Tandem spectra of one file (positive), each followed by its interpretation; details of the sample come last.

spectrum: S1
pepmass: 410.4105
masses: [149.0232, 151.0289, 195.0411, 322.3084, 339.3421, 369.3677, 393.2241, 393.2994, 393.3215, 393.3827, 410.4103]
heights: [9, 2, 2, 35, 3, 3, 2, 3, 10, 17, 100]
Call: Ion C25H52N3O+, likely [M+H]+ of C25H51N3O; structure open. Observed at 11.2 min.

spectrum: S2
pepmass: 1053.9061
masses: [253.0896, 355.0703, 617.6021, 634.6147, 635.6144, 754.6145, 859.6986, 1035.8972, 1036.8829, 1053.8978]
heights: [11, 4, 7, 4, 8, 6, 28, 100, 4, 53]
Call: Tentative composition C63H122NO10+. What was isolated is the M+1 isotope of that ion. Observed at 9.9 min.

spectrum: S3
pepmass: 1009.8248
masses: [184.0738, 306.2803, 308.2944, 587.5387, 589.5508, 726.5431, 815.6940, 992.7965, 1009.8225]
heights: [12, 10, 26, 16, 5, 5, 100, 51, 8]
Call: Tentative composition C59H114N2O8P+. This ion alone may not settle the call. (p = 0.65). Observed at 8.7 min.
Fragment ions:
- 1009.8225: precursor
- 726.5431: C41H77NO7P+
- 308.2944: C20H38NO+
- 306.2803: C20H36NO+
- 184.0738: C5H15NO4P+

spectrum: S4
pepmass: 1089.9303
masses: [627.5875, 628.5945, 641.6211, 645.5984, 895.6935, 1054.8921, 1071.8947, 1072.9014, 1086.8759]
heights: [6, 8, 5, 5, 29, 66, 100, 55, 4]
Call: Tentative composition C66H125N2O9+. This ion alone may not settle the call. Observed at 9.7 min.

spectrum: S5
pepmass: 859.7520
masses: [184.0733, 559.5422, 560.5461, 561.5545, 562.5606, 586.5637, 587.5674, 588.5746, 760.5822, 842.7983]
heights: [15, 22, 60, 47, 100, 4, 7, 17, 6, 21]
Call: Composition C53H104KO5+; not identified further. This ion alone may not settle the call. Observed at 11.2 min.

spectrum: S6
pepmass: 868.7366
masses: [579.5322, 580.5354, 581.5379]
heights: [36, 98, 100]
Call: Tentative composition C53H99NNaO6+. This ion alone may not settle the call. (p = 0.75). Observed at 11.0 min.
Fragment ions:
- 580.5354: C36H70NO4+

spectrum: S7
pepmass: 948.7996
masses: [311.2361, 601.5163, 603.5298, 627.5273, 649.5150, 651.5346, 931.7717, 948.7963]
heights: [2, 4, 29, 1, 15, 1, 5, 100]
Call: Tentative composition C59H107NNaO6+. This ion alone may not settle the call. (p = 0.84). Observed at 10.4 min.
Fragment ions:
- 948.7963: precursor
- 931.7717: C59H104NaO6+ loss of NH3
- 649.5150: C41H70NaO4+
- 603.5298: C37H72NaO4+

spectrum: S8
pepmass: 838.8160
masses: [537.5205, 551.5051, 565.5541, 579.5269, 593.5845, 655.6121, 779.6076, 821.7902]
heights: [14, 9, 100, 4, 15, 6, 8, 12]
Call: Precursor loses NH3 to 821.7902. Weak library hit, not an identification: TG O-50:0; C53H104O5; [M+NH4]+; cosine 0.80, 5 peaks. Observed at 11.3 min.

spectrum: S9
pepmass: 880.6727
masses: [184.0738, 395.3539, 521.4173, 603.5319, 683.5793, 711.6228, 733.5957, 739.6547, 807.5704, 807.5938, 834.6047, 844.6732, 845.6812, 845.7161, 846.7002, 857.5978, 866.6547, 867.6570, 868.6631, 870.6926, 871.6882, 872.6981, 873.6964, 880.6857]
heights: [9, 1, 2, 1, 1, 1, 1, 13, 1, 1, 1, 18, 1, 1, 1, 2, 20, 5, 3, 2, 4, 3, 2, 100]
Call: Tentative composition C49H96NNaO8P+. This ion alone may not settle the call. Observed at 8.8 min.

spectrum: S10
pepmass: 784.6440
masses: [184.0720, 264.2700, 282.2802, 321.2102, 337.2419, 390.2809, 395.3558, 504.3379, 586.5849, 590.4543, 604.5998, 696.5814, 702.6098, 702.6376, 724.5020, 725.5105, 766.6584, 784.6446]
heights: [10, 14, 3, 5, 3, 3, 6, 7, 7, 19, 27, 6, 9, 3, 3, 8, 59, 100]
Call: Composition C47H87NNaO6+; not identified further. This ion alone may not settle the call. (p = 0.94). Observed at 9.4 min.
Fragment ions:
- 784.6446: precursor
- 702.6098: C44H80NO5+ loss of C3H7NaO
- 390.2809: C27H36NO+
- 282.2802: C18H36NO+
- 264.2700: C18H34N+

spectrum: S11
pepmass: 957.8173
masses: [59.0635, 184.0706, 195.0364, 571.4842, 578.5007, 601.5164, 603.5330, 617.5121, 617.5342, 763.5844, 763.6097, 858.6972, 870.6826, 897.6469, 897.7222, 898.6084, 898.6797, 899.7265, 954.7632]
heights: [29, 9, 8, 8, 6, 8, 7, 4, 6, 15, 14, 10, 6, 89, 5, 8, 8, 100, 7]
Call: Tentative composition C59H109N2O7+. This ion alone may not settle the call. Observed at 9.7 min.

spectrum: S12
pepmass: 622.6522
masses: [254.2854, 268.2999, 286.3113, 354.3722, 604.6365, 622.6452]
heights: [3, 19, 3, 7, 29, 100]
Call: Tentative formulas, best first: C41H84NO2+, score 0.54. If C41H84NO2+: fragment formulas: 604.6365 C41H82NO+, 354.3722 C23H48NO+, 286.3113 C18H40NO+, 268.2999 C18H38N+, 254.2854 C17H36N+. Observed at 9.2 min.

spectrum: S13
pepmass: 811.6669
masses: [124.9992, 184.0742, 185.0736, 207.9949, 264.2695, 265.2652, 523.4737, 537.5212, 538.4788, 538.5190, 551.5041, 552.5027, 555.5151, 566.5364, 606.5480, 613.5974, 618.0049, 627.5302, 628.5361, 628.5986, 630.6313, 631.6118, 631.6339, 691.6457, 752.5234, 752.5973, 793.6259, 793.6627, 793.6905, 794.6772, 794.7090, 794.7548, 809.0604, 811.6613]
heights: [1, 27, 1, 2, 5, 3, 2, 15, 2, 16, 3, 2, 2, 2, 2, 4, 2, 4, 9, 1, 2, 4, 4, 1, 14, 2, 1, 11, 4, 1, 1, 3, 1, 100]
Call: Precursor loses H2O to 793.6627, C6H12O6 to 631.6118. Observed at 11.1 min.

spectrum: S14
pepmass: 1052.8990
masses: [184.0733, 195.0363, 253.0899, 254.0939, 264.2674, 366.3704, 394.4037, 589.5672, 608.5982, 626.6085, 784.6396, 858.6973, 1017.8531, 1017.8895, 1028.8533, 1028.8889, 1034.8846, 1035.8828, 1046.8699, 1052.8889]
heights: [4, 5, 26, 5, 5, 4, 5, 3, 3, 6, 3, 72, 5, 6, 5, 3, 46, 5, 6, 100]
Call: Tentative composition C63H122NO10+. A better scan would help confirm this. Observed at 9.7 min.

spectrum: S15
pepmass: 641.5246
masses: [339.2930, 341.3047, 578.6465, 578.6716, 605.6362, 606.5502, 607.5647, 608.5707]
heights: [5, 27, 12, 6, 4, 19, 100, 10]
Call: Reads as inorganic or metal-containing ion. (p = 0.80). Observed at 8.9 min.

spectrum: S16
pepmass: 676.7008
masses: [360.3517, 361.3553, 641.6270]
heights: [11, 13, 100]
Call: Reads as inorganic or metal-containing ion. (p = 0.80). Observed at 9.3 min.

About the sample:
Organism or sample type: Mus musculus
Strain: BL6 (C57BL/6J)
Material: sciatic nerve
Genotype: wild type
Time: 36 weeks of age
Method: QTOF positive mode
Treatment: control diet
Dataset: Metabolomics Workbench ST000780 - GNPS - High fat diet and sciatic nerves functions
